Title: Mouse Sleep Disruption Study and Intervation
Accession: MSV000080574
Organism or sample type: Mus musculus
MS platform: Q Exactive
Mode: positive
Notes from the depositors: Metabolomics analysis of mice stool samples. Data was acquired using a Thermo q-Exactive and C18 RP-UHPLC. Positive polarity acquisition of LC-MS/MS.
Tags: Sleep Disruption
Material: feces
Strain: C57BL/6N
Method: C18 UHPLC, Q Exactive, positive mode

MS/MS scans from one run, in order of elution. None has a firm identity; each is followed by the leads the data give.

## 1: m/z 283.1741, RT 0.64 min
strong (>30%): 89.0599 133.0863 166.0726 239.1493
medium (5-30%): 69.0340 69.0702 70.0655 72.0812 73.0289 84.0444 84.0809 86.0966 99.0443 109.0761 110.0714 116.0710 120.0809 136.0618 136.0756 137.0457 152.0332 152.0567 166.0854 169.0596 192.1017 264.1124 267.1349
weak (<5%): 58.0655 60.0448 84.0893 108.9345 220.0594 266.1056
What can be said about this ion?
Low-mass fragments fit 133.0863 C6H13O3+, 116.0710 C5H10NO2+, 89.0599 C4H9O2+, 86.0966 C5H12N+, 84.0809 C5H10N+, 84.0444 C4H6NO+, 73.0289 C3H5O2+, 72.0812 C4H10N+, 70.0655 C4H8N+, 69.0702 C5H9+, 69.0340 C4H5O+. Possible markers: 133.0863 (polyethylene glycol unit), 89.0599 (polyethylene glycol unit), 84.0809 (lysine or pipecolate immonium).

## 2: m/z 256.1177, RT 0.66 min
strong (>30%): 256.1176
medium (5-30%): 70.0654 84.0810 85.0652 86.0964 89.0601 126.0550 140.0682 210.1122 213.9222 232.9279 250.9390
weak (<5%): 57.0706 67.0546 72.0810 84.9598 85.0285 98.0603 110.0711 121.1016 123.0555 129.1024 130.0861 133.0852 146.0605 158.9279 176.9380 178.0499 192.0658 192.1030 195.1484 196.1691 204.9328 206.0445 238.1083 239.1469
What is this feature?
Best ion formula, uncertain: C12H18NO5+. This scan alone may not settle the call. (p = 0.76).
Fragment ions: m/z 256.1176 C12H18NO5+ precursor; m/z 238.1083 C12H16NO4+ loss of H2O; m/z 210.1122 C11H16NO3+ loss of CH2O2; m/z 192.1030 C11H14NO2+ loss of CH2O2 + H2O; m/z 192.0658 C10H10NO3+ loss of C2H8O2; m/z 178.0499 C9H8NO3+ loss of C3H10O2; m/z 146.0605 C9H8NO+ loss of C3H10O4; m/z 133.0852 C6H13O3+ loss of C6H5NO2; m/z 130.0861 C6H12NO2+ loss of C6H6O3; m/z 126.0550 C6H8NO2+ loss of C6H10O3; m/z 98.0603 C5H8NO+ loss of C7H10O4; m/z 89.0601 C4H9O2+ loss of C8H9NO3; m/z 86.0964 C5H12N+ loss of C7H6O5; m/z 85.0652 C5H9O+ loss of C7H9NO4; m/z 85.0285 C4H5O2+ loss of C8H13NO3; m/z 84.0810 C5H10N+ loss of C7H8O5; m/z 72.0810 C4H10N+ loss of C8H8O5; m/z 70.0654 C4H8N+ loss of C8H10O5; m/z 67.0546 C5H7+ loss of C7H11NO5; m/z 57.0706 C4H9+ loss of C8H9NO5

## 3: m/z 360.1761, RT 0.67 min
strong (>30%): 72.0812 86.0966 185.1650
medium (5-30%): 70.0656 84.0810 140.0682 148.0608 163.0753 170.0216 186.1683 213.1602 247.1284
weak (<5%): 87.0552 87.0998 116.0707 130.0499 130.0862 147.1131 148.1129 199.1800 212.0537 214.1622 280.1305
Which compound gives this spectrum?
Best ion formula, uncertain: C15H26N3O7+. (p = 0.50).
Fragment ions: m/z 247.1284 C10H19N2O5+ loss of C5H7NO2; m/z 213.1602 C11H21N2O2+ loss of C4H5NO5; m/z 185.1650 C10H21N2O+ loss of C5H5NO6; m/z 163.0753 C10H11O2+ loss of C5H15N3O5; m/z 148.0608 C5H10NO4+; m/z 86.0966 C5H12N+; m/z 84.0810 C5H10N+; m/z 72.0812 C4H10N+; m/z 70.0656 C4H8N+

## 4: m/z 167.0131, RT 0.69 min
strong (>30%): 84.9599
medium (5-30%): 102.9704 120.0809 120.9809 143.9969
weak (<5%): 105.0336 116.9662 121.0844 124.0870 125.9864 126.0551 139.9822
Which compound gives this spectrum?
Reads as calcium adduct ion (CaC5H7N2O2+). (p = 0.86)

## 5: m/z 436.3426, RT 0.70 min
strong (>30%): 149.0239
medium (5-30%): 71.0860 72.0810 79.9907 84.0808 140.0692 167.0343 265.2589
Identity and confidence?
Likely formula C26H42O4 ([M+NH4]+, ion C26H46NO4+). Class: Benzene and substituted derivatives. (p = 0.89).
Chance of each structure for C26H42O4 [M+NH4]+: Dinonyl phthalate, CCCCCCCCCOC(=O)c1ccccc1C(=O)OCCCCCCCCC, p=0.11; Octyl decyl phthalate, CCCCCCCCCCOC(=O)c1ccccc1C(=O)OCCCCCCCC, p=0.05; 1-O-heptyl 2-O-undecyl benzene-1,2-dicarboxylate, CCCCCCCCCCCOC(=O)c1ccccc1C(=O)OCCCCCCC, p=0.04; bis(2-ethylheptyl) benzene-1,2-dicarboxylate, CCCCCC(CC)COC(=O)c1ccccc1C(=O)OCC(CC)CCCCC, p=0.03; something else, p=0.77
Fragment ions: m/z 167.0343 C8H7O4+; m/z 149.0239 C8H5O3+; m/z 71.0860 C5H11+

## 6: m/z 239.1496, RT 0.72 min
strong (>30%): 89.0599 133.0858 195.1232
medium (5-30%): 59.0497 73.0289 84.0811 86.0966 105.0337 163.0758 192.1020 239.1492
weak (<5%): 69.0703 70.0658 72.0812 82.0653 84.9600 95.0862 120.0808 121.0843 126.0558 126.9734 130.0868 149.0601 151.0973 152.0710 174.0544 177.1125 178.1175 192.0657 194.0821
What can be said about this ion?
Low-mass fragments fit 89.0599 C4H9O2+, 86.0966 C5H12N+, 84.0811 C5H10N+, 59.0497 C3H7O+. Possible markers: 89.0599 (polyethylene glycol unit).

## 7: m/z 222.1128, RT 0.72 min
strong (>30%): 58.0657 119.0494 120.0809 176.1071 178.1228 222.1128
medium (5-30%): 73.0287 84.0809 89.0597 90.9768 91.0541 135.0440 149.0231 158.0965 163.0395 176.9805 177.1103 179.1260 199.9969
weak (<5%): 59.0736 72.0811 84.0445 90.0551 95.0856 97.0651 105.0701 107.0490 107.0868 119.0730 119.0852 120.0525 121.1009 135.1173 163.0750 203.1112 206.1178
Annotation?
Likely formula C12H15NO3 ([M+H]+, ion C12H16NO3+). (p = 0.75).
Fragment ions: m/z 222.1128 C12H16NO3+ precursor; m/z 178.1228 C11H16NO+ loss of CO2; m/z 176.1071 C11H14NO+ loss of CH2O2; m/z 163.0395 C9H7O3+ loss of C3H9N; m/z 158.0965 C11H12N+ loss of CH2O2 + H2O; m/z 149.0231 C8H5O3+ loss of C4H11N; m/z 135.0440 C8H7O2+ loss of C4H9NO; m/z 120.0809 C8H10N+ loss of C4H6O3; m/z 119.0494 C8H7O+ loss of C4H9NO2; m/z 91.0541 C7H7+ loss of C5H9NO3; m/z 90.0551 C3H8NO2+ loss of C9H8O; m/z 84.0809 C5H10N+ loss of C7H6O3; m/z 73.0287 C3H5O2+ loss of C9H11NO; m/z 58.0657 C3H8N+ loss of C9H8O3

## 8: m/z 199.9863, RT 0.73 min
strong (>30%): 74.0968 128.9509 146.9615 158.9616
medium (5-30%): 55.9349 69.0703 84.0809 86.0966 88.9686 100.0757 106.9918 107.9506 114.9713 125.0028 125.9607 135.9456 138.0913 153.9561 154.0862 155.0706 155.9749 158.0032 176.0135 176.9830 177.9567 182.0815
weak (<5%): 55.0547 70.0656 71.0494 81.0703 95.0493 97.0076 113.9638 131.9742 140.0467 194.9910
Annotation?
Reads as iron adduct ion (FeC5H8N2O3+). This scan alone may not settle the call. (p = 0.90)

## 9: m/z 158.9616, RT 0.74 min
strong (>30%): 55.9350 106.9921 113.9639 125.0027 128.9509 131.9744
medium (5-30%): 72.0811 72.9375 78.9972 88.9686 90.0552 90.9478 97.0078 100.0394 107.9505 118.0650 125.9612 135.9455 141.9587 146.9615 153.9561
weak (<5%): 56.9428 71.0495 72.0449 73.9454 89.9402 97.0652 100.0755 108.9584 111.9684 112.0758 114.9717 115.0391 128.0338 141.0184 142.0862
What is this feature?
Likely inorganic or metal-containing ion. (p = 0.80)

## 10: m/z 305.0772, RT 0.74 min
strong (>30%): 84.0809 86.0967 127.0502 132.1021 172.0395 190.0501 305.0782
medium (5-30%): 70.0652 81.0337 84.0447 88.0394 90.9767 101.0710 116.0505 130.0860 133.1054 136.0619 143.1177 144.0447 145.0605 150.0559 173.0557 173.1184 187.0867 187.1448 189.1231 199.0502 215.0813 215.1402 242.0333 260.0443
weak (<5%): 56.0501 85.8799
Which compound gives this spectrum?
Likely formula C14H12N2O6 ([M+H]+, ion C14H13N2O6+). (p = 0.99).
Chance of each structure for C14H12N2O6 [M+H]+: 2-(2-oxo-1,2-dihydroquinoline-4-carboxamido)succinic acid, O=C(O)CC(NC(=O)c1cc(O)nc2ccccc12)C(=O)O, p=0.10; N#CC(=Cc1ccc(O)cc1)C(=O)NC(CC(=O)O)C(=O)O (in silico), p=0.10; something else, p=0.80
Fragment ions: m/z 305.0782 C14H13N2O6+ precursor; m/z 215.0813 C12H11N2O2+ loss of C2H2O4; m/z 199.0502 C11H7N2O2+ loss of C3H6O4; m/z 190.0501 C10H8NO3+ loss of C4H5NO3; m/z 187.0867 C11H11N2O+ loss of C3H2O5; m/z 173.0557 C6H9N2O4+ loss of C8H4O2; m/z 172.0395 C10H6NO2+ loss of C4H7NO4; m/z 150.0559 C8H8NO2+ loss of C6H5NO4; m/z 144.0447 C9H6NO+ loss of C5H7NO5; m/z 127.0502 C5H7N2O2+ loss of C9H6O4; m/z 116.0505 C8H6N+ loss of C6H7NO6; m/z 88.0394 C3H6NO2+; m/z 84.0447 C4H6NO+; m/z 81.0337 C5H5O+; m/z 70.0652 C4H8N+; m/z 56.0501 C3H6N+

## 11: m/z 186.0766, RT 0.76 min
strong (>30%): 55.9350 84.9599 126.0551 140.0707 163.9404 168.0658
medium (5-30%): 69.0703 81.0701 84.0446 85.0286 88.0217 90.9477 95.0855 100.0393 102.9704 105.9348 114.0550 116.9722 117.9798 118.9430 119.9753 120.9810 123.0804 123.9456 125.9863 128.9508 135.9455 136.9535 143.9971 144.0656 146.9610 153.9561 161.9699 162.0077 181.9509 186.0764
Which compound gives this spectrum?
Likely formula C8H11NO4 ([M+H]+, ion C8H12NO4+). Some main peaks are unassigned, so the spectrum may be mixed.

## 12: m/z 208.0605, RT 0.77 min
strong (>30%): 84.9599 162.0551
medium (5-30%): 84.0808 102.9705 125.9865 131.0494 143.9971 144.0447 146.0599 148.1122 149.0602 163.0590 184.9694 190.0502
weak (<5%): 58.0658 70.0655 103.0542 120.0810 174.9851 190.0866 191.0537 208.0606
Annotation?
Reads as calcium adduct ion (CaC4H14N3O4+). (p = 0.60)

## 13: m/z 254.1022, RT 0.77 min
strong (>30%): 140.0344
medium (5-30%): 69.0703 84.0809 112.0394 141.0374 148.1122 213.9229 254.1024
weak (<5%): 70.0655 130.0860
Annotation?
Likely formula C12H15NO5 ([M+H]+, ion C12H16NO5+). (p = 0.89).
Fragment ions: m/z 254.1024 C12H16NO5+ precursor; m/z 148.1122 C10H14N+ loss of C2H2O5; m/z 140.0344 C6H6NO3+ loss of C6H10O2; m/z 112.0394 C5H6NO2+ loss of C7H10O3; m/z 84.0809 C5H10N+ loss of C7H6O5; m/z 69.0703 C5H9+ loss of C7H7NO5

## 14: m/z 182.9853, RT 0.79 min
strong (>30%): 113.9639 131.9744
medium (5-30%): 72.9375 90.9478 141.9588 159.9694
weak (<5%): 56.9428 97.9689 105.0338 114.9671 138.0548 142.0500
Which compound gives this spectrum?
Likely inorganic or metal-containing ion. (p = 0.80)

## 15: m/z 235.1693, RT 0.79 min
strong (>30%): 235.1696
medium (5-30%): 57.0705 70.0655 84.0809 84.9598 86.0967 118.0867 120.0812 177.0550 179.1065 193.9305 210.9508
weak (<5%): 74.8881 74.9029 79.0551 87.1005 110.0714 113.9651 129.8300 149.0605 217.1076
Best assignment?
Neutral losses: C4H8 to 179.1065. Low-mass fragments fit 86.0967 C5H12N+, 84.0809 C5H10N+, 79.0551 C6H7+, 70.0655 C4H8N+, 57.0705 C4H9+. Possible markers: 86.0967 (leucine or isoleucine immonium), 84.0809 (lysine or pipecolate immonium), 70.0655 (proline immonium).

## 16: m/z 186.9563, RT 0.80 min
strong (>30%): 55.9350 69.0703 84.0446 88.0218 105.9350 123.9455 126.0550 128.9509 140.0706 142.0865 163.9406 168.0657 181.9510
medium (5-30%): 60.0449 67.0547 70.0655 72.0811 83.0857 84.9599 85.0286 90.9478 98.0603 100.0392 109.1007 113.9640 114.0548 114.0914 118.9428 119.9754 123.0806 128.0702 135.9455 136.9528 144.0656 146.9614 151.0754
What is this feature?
Reads as iron adduct ion (FeC4H5NO4+). (p = 0.92)
